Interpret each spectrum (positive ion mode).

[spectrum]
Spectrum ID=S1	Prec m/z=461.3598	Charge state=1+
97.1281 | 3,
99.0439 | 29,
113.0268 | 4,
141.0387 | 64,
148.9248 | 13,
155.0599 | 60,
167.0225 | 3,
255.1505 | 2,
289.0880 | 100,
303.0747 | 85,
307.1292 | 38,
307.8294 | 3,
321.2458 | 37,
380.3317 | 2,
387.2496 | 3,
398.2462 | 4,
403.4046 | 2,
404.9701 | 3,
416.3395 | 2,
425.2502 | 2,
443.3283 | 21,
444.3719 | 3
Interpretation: Ion formula C29H49O4+; adduct and structure open. A better scan would help confirm this. Some main peaks are unassigned, so the spectrum may be mixed. Observed at 3433 s.

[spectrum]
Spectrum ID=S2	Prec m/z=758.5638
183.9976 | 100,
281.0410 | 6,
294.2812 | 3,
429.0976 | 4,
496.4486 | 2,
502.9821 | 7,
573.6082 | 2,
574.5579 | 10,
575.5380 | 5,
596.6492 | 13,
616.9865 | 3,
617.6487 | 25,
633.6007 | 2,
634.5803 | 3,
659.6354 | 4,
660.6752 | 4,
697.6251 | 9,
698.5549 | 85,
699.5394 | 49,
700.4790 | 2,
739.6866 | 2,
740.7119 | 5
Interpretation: Ion formula probably C40H82NNaO8P+. Another ion of the same compound would help confirm this. Observed at 3437 s.

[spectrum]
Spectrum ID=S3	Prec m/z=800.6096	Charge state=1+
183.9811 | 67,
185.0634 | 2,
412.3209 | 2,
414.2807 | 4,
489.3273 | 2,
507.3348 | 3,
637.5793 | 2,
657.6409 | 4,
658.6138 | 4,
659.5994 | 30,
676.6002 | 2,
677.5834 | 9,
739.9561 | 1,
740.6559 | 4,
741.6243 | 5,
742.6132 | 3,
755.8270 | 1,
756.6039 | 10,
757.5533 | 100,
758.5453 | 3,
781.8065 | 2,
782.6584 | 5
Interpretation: Ion formula probably C45H87NO8P+. Observed at 3454 s.

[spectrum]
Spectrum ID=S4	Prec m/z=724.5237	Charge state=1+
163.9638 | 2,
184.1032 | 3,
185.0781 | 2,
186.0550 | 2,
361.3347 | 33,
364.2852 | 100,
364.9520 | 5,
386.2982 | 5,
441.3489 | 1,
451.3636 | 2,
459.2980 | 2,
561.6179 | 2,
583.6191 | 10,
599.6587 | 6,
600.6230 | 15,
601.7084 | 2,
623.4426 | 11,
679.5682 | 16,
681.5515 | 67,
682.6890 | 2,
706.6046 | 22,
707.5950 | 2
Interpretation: Ion formula C39H76NNaO7P+; adduct and structure open. A better scan would help confirm this. Observed at 3458 s.

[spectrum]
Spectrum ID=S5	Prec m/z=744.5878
184.0282 | 100 C8H9O3P+•,
478.3872 | 1,
480.3955 | 2,
504.3788 | 7 C27H55NO5P+,
603.5842 | 67,
604.4578 | 1,
683.6145 | 1,
684.5881 | 15,
685.5604 | 12,
726.6801 | 2
Interpretation: Ion formula probably C42H83NO7P+. A better scan would help confirm this. (p = 0.67). Observed at 3461 s.

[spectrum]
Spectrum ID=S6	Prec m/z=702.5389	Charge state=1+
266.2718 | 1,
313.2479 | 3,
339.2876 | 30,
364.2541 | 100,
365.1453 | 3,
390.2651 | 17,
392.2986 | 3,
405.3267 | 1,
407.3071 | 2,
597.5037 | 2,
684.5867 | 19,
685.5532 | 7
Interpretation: Ion formula C39H77NO7P+; adduct and structure open. Observed at 3462 s.

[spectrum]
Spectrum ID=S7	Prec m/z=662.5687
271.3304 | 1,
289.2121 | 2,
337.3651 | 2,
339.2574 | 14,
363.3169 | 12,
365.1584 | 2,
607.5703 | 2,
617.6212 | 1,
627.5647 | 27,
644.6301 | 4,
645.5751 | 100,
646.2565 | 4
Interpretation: Ion formula probably C41H76NO5+. Observed at 3466 s.

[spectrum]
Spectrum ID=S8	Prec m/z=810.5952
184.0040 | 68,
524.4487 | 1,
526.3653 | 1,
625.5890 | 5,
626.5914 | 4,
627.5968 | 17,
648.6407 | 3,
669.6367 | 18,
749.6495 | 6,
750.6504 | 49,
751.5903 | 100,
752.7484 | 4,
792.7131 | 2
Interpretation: Ion formula probably C46H85NO8P+. Observed at 3473 s.

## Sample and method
Organism or sample type: Mus musculus
Mass spectrometer: LTQ Orbitrap Velos Pro
This injection: material: lung; method: lipidomics LC-MS/MS positive mode, LTQ Orbitrap Velos Pro; time: 2 days
Project: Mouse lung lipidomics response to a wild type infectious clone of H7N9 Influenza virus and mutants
Keywords: omics, lipidomics, H7N9
MassIVE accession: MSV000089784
